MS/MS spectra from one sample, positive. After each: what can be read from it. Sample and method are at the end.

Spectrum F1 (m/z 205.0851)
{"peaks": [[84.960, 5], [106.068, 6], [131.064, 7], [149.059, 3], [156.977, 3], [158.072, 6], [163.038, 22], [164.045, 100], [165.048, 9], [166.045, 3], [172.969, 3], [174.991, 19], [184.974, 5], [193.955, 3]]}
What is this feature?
Mass differences fit C3H6 to 163.038. Small ions: 164.045 C7H6N3O2+, 158.072 C9H8N3+. No confident formula. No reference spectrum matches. Elutes at 3.2 min.

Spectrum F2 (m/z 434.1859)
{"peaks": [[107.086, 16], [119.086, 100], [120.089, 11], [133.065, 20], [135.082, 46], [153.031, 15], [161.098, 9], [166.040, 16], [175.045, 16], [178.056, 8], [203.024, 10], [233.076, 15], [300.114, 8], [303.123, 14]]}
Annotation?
Small ions: 135.082 C9H11O+, 119.086 C9H11+, 107.086 C8H11+. No confident formula. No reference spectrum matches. Elutes at 5.7 min.

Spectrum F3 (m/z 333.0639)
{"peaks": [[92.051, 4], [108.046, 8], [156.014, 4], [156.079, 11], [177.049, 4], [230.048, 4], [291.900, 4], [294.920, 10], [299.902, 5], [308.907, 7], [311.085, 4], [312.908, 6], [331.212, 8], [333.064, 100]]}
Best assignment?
[M+Na]+ of C12H14N4O4S; best candidate, uncertain: Sulfadimethoxine, COc1cc(NS(=O)(=O)c2ccc(N)cc2)nc(OC)n1. Elutes at 3.8 min.

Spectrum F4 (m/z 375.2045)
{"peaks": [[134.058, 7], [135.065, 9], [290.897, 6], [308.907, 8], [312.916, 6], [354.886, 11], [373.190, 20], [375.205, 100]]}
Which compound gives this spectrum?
Ion formula C22H28N2NaO2+; adduct and structure open. This ion alone may not settle the call. Elutes at 4.7 min.

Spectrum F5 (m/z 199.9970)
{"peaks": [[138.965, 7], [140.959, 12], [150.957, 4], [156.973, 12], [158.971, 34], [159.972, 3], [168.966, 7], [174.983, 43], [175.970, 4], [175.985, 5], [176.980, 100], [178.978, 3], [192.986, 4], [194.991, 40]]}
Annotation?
Reads as inorganic or metal-containing ion. (p = 0.80). Elutes at 3.9 min.

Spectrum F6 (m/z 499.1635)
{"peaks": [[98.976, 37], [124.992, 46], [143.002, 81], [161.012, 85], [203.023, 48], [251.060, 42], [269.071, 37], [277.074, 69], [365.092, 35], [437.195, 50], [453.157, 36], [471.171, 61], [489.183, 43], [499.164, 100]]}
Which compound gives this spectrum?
Reads as metal adduct ion. (p = 0.78). Elutes at 5.8 min.

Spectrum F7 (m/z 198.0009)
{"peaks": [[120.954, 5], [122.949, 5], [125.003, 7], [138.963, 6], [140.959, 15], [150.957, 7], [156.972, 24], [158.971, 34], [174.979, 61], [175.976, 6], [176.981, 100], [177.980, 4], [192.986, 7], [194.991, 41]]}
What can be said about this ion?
Reads as inorganic or metal-containing ion. (p = 0.80). Elutes at 4.3 min.

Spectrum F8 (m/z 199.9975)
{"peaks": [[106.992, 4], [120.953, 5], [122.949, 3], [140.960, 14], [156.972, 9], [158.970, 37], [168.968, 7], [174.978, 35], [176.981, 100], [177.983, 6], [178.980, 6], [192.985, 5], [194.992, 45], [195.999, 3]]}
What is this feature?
Reads as inorganic or metal-containing ion. (p = 0.80). Elutes at 4.8 min.

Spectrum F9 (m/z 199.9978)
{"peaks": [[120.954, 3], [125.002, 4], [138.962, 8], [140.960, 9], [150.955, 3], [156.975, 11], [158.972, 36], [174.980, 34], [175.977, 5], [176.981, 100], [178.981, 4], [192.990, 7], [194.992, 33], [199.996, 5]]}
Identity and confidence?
Reads as inorganic or metal-containing ion. (p = 0.80). Elutes at 4.3 min.

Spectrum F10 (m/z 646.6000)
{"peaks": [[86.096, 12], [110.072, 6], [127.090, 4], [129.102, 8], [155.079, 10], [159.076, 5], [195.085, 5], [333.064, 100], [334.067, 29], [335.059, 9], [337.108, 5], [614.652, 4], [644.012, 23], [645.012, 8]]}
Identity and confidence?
Small ions: 159.076 C6H11N2O3+, 86.096 C5H12N+. No confident formula. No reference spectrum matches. Elutes at 3.9 min.

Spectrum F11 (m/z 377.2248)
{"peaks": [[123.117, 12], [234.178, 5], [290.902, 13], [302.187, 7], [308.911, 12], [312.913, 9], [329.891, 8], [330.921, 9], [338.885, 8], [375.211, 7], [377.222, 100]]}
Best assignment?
Tentative composition C24H29N2O2+. A better scan would help confirm this. Elutes at 5.0 min.

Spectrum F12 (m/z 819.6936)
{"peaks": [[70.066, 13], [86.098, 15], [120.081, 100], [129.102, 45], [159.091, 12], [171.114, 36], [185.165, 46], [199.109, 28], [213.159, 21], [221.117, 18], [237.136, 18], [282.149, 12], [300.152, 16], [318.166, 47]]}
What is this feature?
Small ions: 120.081 C8H10N+, 70.066 C4H8N+. Possible markers: 120.081 (phenylalanine immonium). No confident formula. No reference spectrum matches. Elutes at 4.1 min.

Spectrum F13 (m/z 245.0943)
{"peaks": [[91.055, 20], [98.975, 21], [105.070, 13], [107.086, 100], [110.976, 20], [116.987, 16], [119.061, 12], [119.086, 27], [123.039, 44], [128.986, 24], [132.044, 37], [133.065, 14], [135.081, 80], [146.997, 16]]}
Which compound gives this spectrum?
Small ions: 135.081 C9H11O+, 119.086 C9H11+, 119.061 C7H7N2+, 107.086 C8H11+, 105.070 C8H9+, 91.055 C7H7+. Possible markers: 91.055 (benzyl or tropylium). No confident formula. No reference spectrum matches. Elutes at 5.7 min.

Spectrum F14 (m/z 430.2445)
{"peaks": [[81.070, 3], [84.080, 4], [99.044, 7, "C5H7O2+"], [102.092, 6, "C5H12NO+"], [115.040, 12, "C5H7O3+ (*C(=O)CCC(=O)OC)"], [123.117, 19, "C9H15+"], [159.066, 36, "C7H11O4+ (*CCOC(=O)CCC(=O)OC)"], [160.071, 2], [202.107, 3], [216.124, 100, "C10H18NO4+"], [217.127, 14], [242.140, 6, "C12H20NO4+"], [430.246, 8, "C21H36NO8+ precursor"]]}
Which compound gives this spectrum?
[M+H]+ of C21H35NO8, probably COC(=O)CCC(=O)OCCN1C(C)(C)CC(OC(=O)CCC(=O)OC)CC1(C)C. Class: Carboxylic acids and derivatives. (p = 0.78). Elutes at 3.4 min.
Ranked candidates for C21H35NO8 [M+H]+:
COC(=O)CCC(=O)OCCN1C(C)(C)CC(OC(=O)CCC(=O)OC)CC1(C)C: 0.78
something else: 0.22

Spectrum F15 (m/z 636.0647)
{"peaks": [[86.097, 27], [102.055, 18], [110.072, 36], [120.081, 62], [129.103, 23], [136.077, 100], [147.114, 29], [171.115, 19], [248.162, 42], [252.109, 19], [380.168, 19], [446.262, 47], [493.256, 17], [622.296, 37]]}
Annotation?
Small ions: 147.114 C6H15N2O2+, 136.077 C8H10NO+, 129.103 C6H13N2O+, 120.081 C8H10N+, 102.055 C4H8NO2+, 86.097 C5H12N+. Possible markers: 136.077 (tyrosine immonium), 120.081 (phenylalanine immonium), 86.097 (leucine or isoleucine immonium). No confident formula. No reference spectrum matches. Elutes at 4.0 min.

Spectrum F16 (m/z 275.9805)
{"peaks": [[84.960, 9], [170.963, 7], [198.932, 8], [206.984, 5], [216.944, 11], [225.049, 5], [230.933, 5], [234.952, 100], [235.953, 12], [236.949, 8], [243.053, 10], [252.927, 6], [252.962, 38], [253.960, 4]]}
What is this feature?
Reads as inorganic or metal-containing ion. (p = 0.80). Elutes at 4.4 min.

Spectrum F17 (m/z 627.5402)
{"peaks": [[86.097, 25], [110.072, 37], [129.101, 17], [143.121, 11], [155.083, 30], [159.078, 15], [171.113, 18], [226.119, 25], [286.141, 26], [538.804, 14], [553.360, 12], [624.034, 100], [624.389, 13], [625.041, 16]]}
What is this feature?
Small ions: 86.097 C5H12N+. Possible markers: 86.097 (leucine or isoleucine immonium). No confident formula. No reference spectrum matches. Elutes at 4.0 min.

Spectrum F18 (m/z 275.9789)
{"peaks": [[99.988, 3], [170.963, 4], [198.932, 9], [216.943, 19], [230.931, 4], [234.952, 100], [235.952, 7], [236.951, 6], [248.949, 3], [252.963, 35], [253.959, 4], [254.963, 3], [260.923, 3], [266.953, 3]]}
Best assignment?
Reads as inorganic or metal-containing ion. (p = 0.80). Elutes at 3.9 min.

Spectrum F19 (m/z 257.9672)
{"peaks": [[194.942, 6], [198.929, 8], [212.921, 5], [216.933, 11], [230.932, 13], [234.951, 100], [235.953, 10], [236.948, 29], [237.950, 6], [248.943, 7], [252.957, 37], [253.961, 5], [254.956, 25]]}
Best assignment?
Reads as inorganic or metal-containing ion. (p = 0.80). Elutes at 3.8 min.

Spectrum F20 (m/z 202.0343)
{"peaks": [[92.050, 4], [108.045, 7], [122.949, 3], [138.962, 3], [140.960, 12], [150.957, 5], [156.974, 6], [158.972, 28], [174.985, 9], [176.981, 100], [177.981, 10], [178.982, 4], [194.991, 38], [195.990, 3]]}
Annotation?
Reads as inorganic or metal-containing ion. (p = 0.80). Elutes at 3.8 min.

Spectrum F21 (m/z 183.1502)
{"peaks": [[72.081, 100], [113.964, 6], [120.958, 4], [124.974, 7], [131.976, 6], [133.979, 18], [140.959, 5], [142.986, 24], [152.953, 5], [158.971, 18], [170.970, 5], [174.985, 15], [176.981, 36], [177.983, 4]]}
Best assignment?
Tentative composition C10H19N2O+. Much of the strong signal is not assigned to this ion. Elutes at 3.6 min.

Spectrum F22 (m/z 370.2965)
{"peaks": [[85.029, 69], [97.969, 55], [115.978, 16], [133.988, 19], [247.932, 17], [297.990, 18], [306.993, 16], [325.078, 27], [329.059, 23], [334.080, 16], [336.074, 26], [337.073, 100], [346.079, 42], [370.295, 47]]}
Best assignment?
Ion formula C21H40NO4+; adduct and structure open. Much of the strong signal is not assigned to this ion. Elutes at 5.8 min.

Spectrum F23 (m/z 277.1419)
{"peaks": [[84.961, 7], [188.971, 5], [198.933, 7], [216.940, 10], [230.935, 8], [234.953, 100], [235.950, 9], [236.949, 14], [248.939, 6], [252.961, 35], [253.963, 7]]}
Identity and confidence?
Reads as inorganic or metal-containing ion. (p = 0.80). Elutes at 5.0 min.

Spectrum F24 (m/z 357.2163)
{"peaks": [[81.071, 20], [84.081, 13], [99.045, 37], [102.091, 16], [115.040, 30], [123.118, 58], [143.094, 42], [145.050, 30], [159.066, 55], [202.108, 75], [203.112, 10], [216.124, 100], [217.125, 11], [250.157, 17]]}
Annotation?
Likely magnesium adduct ion: MgC17H34N2O2Cl+. (p = 0.51). Elutes at 3.5 min.

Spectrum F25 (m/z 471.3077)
{"peaks": [[84.083, 4], [102.091, 100, "C5H12NO+"], [123.117, 29, "C9H15+"], [128.106, 7], [184.170, 15, "C11H22NO+"], [302.195, 7], [372.886, 4], [421.836, 4], [424.311, 7], [425.310, 4], [471.308, 59, "C24H43N2O7+ precursor"]]}
What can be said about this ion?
Ion C24H43N2O7+, likely [M+H]+ of C24H42N2O7; structure open. (p = 0.79). Elutes at 4.7 min.

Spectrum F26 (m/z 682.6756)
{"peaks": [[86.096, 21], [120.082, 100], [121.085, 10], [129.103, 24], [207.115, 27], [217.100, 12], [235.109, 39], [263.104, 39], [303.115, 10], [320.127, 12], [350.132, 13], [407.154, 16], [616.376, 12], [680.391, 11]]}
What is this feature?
Small ions: 129.103 C6H13N2O+, 120.082 C8H10N+. Possible markers: 120.082 (phenylalanine immonium). No confident formula. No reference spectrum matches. Elutes at 3.7 min.

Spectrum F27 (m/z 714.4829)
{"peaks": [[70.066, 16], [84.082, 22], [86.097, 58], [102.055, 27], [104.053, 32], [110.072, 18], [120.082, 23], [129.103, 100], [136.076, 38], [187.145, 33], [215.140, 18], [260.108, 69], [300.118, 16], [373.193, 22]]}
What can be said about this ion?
Small ions: 136.076 C8H10NO+, 129.103 C6H13N2O+, 120.082 C8H10N+, 102.055 C4H8NO2+, 86.097 C5H12N+. Possible markers: 136.076 (tyrosine immonium), 120.082 (phenylalanine immonium), 86.097 (leucine or isoleucine immonium). No confident formula. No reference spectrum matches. Elutes at 4.0 min.

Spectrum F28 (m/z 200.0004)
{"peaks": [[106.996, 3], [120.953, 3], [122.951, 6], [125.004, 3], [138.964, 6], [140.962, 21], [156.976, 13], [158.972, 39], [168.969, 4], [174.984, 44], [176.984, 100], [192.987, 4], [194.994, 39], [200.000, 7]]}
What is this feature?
Reads as inorganic or metal-containing ion. (p = 0.80). Elutes at 3.2 min.

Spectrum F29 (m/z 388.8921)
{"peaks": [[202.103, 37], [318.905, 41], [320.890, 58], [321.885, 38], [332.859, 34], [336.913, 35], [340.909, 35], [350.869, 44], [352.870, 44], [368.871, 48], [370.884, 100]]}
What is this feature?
Reads as inorganic or metal-containing ion. (p = 0.65). Elutes at 4.2 min.

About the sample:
Organism or sample type: Mus musculus
Mass spectrometer: impact
Preparation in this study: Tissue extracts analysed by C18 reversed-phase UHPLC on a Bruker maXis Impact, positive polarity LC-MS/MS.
Method: C18 RP-UHPLC positive maXis Impact
Treatment: Candida colonization
Material: cervix
